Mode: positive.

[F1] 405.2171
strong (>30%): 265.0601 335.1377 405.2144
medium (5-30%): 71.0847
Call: Ion C23H34O4P+, likely [M+H]+ of C23H33O4P; structure open. Likely class: Organic phosphoric acids and derivatives. tR 11.3 min.
Possible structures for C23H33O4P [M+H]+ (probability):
- 17% CCC(C)(C)c1ccc(OP(=O)(OC)Oc2ccc(C(C)(C)CC)cc2)cc1 (in silico)
- 83% other

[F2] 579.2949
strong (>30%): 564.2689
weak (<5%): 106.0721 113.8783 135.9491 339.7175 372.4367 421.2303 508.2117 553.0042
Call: Tentative composition C35H39N4O4+. This scan alone may not settle the call. tR 11.6 min.
Possible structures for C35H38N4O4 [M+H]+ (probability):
- 9% CCC1=C(C)C2=NC1=CC1=C(C)C3=C(O)CC(=C4NC(=C(C)C5=NC(=C2)C(C(C)=O)=C5C)C(C)C4CCC(=O)OC)C3=N1
- 6% CCC(O)=C1C2=NC(=C1C)C=C1NC(=C3CC(=O)C4=C(C)C(=CC5=NC(=C2)C(C)=C5CC)N=C34)C(CCC(=O)OC)C1C
- 85% other

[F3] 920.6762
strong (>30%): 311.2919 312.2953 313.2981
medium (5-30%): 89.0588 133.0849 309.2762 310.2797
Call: Tentatively CCCCCCCCCCCCCCCCCC(=O)OCCOCCOCCOCCOCCOCCOCCOCCOCCOCCOCCOCCOCCOCCO or a related isomer (C46H92O16, [M+NH4]+). The selected precursor is its M+2 isotope peak. tR 11.1 min.

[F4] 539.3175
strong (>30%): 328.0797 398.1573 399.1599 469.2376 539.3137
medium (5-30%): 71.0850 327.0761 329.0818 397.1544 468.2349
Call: Tentative composition C33H46O4P+. The selected precursor is its M+2 isotope peak. tR 11.7 min.

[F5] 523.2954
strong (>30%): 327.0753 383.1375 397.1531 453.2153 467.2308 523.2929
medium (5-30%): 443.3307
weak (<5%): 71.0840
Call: Losses from the precursor: C4H8 to 467.2308. Tentative composition C32H44O4P+. tR 11.5 min.
Possible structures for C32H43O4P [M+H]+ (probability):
- 12% CCC(C)(C)c1ccc(OP(=O)(Oc2ccc(C(C)(C)C)cc2)Oc2ccc(C(C)(C)CC)cc2)cc1 (in silico)
- 88% other

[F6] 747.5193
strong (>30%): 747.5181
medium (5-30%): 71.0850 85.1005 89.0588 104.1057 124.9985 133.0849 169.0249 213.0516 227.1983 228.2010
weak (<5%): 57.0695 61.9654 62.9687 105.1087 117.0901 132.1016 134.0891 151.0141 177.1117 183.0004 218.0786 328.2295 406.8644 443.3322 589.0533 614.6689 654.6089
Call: Ion C38H76NaO12+, likely [M+Na]+ of C38H76O12; structure open. Another ion of the same compound would help confirm this. tR 11.2 min.

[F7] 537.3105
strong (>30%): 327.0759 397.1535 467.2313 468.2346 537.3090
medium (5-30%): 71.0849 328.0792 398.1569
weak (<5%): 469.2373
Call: Tentatively tris[4-(2-methylbutan-2-yl)phenyl] phosphate, CCC(C)(C)c1ccc(OP(=O)(Oc2ccc(C(C)(C)CC)cc2)Oc2ccc(C(C)(C)CC)cc2)cc1 or a related isomer (C33H45O4P, [M+H]+). tR 11.7 min.
Possible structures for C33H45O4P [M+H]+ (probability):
- 42% tris[4-(2-methylbutan-2-yl)phenyl] phosphate, CCC(C)(C)c1ccc(OP(=O)(Oc2ccc(C(C)(C)CC)cc2)Oc2ccc(C(C)(C)CC)cc2)cc1
- 10% tris[2-(2-methylbutan-2-yl)phenyl] phosphate, CCC(C)(C)c1ccccc1OP(=O)(Oc1ccccc1C(C)(C)CC)Oc1ccccc1C(C)(C)CC
- 48% other

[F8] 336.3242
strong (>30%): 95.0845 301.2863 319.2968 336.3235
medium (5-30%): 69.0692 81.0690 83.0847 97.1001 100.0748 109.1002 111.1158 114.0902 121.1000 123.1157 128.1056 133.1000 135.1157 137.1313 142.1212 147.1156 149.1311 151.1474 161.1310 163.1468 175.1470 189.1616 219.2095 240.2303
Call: Losses from the precursor: NH3 to 319.2968, H2O + NH3 to 301.2863. A weak lead: FA 22:2 amide, C22H41NO, [M+H]+. tR 11.4 min.

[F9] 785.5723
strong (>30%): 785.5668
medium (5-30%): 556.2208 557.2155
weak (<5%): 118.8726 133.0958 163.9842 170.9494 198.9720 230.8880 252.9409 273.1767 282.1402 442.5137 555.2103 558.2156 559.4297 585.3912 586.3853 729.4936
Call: Ion formula C42H82NaO11+; adduct and structure open. Another ion of the same compound would help confirm this. tR 12.6 min.

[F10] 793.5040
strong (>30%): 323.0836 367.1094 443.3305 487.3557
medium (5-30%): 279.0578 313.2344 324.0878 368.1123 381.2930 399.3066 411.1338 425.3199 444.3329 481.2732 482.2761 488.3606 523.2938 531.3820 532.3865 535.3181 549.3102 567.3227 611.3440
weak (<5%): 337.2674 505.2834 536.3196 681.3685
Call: Ion C42H74NaO12+, likely [M+Na]+ of C42H74O12; structure open. This scan alone may not settle the call. tR 11.4 min.

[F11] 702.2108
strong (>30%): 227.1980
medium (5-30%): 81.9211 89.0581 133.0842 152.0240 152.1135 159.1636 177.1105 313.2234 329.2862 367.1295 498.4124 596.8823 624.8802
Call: Reads as siloxane background ion. This scan alone may not settle the call. tR 11.3 min.

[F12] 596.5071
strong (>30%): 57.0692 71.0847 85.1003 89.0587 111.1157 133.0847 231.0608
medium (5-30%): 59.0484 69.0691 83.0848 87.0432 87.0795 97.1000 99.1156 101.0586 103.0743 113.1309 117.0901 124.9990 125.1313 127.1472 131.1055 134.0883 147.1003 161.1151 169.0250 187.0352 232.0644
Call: Tentatively CCCCCCCCCCCCCOCC(C)OCC(C)OCC(C)OCC(C)OCC(C)OCCOCCO or a related isomer (C32H66O8, [M+NH4]+). Likely class: Organooxygen compounds. tR 11.1 min.
Possible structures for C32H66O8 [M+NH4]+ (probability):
- 25% CCCCCCCCCCCCCOCC(C)OCC(C)OCC(C)OCC(C)OCC(C)OCCOCCO
- 3% CCCCCCCCCCCCCCOCC(C)OCC(C)OCC(C)OCC(C)OCCOCCOCCO
- 72% other

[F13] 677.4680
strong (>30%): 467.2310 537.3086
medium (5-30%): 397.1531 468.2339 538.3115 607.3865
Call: Tentative composition C43H66O4P+. tR 12.9 min.
Possible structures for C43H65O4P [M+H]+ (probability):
- 17% CCC(C)(C)c1ccc(OP(=O)(Oc2ccc(C(C)(C)CC)cc2C(C)(C)CC)Oc2ccc(C(C)(C)CC)cc2C(C)(C)CC)cc1 (in silico)
- 83% other

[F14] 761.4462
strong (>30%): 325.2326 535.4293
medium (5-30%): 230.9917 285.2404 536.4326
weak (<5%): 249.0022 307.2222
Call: A weak lead: SQDG 28:0, C37H70O12S, [M+Na]+. tR 12.4 min.

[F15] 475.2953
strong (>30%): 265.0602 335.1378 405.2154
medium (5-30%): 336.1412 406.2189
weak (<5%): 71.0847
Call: Tentative composition C28H44O4P+. tR 11.3 min.

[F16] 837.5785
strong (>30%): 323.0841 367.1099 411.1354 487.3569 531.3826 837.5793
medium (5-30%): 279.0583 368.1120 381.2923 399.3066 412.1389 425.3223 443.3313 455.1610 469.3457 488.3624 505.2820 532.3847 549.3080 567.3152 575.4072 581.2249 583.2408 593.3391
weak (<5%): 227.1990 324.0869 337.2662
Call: Tentative composition C42H87NaO12P+. tR 11.4 min.
Possible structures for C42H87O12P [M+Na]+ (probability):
- 10% CCCCCCCCCCCCCOCCOCCOCCOCCOP(=O)(O)OCCOCCOCCOCCOCCCCCCCCCCCCC (in silico)
- 3% CCCCCCCCCCCCCOCCOCCOCCOCCOCCOP(=O)(O)OCCOCCOCCOCCCCCCCCCCCCC (in silico)
- 87% other

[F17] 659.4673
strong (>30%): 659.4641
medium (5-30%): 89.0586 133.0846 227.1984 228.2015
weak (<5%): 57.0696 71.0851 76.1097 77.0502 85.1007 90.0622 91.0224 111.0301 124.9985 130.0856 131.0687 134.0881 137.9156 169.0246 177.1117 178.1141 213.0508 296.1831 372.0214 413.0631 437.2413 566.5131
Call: Tentatively CCCCCCCCCCCCCCCCCC(=O)OCCOCCOCCOCCOCCOCCOCCOCCO or a related isomer (C34H68O10, [M+Na]+). Likely class: Fatty Acyls. Another ion of the same compound would help confirm this. tR 11.2 min.

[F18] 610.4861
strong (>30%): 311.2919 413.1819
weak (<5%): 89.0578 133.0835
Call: Ion C32H68NO9+, likely [M+NH4]+ of C32H64O9; structure open. This scan alone may not settle the call. tR 11.2 min.
Possible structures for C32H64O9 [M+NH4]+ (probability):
- 38% CCCCCCCCCCCCCCCCCC(=O)OCCOCCOCCOCCOCCOCCOCCO
- 62% other

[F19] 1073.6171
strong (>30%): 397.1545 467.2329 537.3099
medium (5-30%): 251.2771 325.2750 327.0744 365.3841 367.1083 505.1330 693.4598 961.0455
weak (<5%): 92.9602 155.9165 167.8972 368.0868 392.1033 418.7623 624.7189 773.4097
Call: Ion C66H91O8P2+, likely [2M+H]+ of C33H45O4P; structure open. Another ion of the same compound would help confirm this. tR 11.7 min.

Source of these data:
Source given for the study: environmental samples
Mass spectrometer: LTQ Orbitrap Elite
Material: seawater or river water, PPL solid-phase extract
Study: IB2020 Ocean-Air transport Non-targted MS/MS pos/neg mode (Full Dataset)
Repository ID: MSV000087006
